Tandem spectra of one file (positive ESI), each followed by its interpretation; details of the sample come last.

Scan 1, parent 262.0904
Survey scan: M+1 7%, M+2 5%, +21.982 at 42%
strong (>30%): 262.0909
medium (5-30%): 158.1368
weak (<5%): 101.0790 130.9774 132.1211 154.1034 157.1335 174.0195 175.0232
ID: Ion formula C8H18N2NaO4S+; adduct and structure open. The selected precursor is its M+1 isotope peak. Retention 16.3 min.

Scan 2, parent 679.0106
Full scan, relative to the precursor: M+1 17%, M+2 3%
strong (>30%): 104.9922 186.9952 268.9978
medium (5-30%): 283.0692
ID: Likely salt cluster ion: C16H24O16Na9+. Confidence 0.62. Retention 16.3 min.

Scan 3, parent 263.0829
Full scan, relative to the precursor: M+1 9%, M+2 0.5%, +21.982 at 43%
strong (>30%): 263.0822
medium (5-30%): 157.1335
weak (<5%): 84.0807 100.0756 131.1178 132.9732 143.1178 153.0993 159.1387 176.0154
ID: Likely 4-(2-Hydroxyethyl)-1-piperazineethanesulfonic acid, O=S(=O)(O)CCN1CCN(CCO)CC1 (C8H18N2O4S, [M+Na]+). The selected precursor is its M+2 isotope peak. Confidence 0.73. Retention 16.3 min.

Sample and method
Sample origin: Mus musculus
Acquired on: Thermo Exactive Plus Orbitrap
Genotype: wild type
Time: 9 h
Treatment: cystine starvation plus LPS
Material: bone marrow-derived macrophages
Method: HILIC, positive mode
This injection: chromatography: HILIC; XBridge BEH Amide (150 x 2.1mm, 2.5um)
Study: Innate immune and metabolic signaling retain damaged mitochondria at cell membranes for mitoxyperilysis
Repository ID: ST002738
